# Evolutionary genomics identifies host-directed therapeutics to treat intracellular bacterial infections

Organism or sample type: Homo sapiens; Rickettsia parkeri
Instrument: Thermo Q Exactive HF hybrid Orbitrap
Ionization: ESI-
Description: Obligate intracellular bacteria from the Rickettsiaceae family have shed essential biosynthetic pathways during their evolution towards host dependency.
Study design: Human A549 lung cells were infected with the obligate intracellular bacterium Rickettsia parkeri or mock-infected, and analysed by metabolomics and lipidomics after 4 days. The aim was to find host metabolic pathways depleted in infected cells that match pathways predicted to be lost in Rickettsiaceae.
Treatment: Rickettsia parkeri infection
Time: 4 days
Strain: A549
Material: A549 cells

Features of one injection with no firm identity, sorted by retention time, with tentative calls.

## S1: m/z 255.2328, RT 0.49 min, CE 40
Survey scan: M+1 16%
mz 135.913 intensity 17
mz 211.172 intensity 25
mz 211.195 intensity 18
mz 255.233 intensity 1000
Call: Composition C16H31O2-; not identified further. A better scan would help confirm this.

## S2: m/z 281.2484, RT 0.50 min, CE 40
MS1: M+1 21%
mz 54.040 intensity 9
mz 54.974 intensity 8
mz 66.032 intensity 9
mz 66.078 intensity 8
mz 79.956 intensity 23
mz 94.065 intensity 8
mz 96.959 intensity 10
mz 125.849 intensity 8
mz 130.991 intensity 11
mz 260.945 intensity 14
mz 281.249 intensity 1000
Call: Ion formula probably C18H33O2-. A better scan would help confirm this.

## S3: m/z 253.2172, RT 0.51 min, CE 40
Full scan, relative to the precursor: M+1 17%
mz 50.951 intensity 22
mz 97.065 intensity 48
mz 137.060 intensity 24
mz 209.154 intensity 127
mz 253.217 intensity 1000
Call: A weak lead: FA 16:1, C16H30O2, [M-H]-. A better scan would help confirm this. Confidence 0.67.
Peak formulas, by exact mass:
  253.217 = precursor
  209.154 = C13H21O2- (loss of C3H8)

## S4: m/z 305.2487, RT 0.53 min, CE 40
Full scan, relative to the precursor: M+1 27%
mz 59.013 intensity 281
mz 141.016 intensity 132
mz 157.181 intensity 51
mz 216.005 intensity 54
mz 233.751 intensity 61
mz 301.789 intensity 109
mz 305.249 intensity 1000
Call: Ion formula probably C20H33O2-.

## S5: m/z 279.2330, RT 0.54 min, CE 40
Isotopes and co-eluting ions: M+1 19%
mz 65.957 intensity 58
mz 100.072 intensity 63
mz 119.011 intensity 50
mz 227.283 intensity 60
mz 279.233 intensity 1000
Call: Ion formula probably C18H31O2-.

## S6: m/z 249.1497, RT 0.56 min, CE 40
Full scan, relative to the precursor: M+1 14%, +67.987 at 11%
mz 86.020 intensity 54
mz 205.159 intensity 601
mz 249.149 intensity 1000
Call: Composition C15H21O3-; not identified further. A better scan would help confirm this. Confidence 0.96.
Peak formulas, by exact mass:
  249.149 = precursor
  205.159 = C14H21O- (loss of CO2)

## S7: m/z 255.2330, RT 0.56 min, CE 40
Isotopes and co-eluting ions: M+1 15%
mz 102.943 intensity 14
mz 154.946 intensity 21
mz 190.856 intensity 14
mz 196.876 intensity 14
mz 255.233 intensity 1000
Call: Ion formula probably C16H31O2-.

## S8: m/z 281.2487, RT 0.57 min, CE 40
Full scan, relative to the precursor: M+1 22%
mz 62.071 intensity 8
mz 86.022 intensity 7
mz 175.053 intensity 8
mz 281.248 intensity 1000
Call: Ion formula probably C18H33O2-.

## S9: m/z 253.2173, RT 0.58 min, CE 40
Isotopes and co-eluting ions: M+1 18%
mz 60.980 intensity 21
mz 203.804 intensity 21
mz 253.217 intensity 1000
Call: Ion formula probably C16H29O2-. A better scan would help confirm this.

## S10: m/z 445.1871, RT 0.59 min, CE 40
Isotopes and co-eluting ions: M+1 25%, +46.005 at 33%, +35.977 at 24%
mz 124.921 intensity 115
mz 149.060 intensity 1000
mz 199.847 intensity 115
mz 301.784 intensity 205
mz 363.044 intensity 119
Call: Composition C24H29O8-; not identified further.

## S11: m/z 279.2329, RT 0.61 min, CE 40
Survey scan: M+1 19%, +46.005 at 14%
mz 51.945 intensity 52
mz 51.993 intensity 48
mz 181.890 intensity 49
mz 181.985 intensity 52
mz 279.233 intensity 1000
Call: Ion formula probably C18H31O2-.

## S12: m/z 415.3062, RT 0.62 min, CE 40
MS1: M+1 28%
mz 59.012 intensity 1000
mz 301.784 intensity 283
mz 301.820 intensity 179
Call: Ion formula probably C23H43O6-. A better scan would help confirm this.

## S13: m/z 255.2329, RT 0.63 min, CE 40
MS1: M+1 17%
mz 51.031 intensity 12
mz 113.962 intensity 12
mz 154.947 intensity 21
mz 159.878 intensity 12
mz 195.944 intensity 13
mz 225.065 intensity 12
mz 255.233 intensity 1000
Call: Ion formula probably C16H31O2-. A better scan would help confirm this.

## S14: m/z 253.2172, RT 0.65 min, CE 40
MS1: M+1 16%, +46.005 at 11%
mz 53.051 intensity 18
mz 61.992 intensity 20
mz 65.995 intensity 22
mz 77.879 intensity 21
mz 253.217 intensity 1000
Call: Composition C16H29O2-; not identified further. A better scan would help confirm this.

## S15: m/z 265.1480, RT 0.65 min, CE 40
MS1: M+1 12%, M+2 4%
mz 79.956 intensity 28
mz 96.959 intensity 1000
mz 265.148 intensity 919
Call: Ion formula probably C12H25O4S-.

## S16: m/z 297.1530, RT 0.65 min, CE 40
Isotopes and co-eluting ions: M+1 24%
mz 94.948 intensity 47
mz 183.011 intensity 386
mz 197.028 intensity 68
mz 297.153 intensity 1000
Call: [M-H]- of C16H26O3S; a weak lead is C10-LAS, CCCCCCC(CCC)c1ccc(S(=O)(=O)O)cc1 or something close to it. Confidence 0.53.
Peak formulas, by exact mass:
  297.153 = precursor
  197.028 = C9H9O3S-
  183.011 = C8H7O3S-
Ranked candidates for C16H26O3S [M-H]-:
  25% C10-LAS, CCCCCCC(CCC)c1ccc(S(=O)(=O)O)cc1
  3% 4-decan-3-ylbenzenesulfonic acid, CCCCCCCC(CC)c1ccc(S(=O)(=O)O)cc1
  72% other
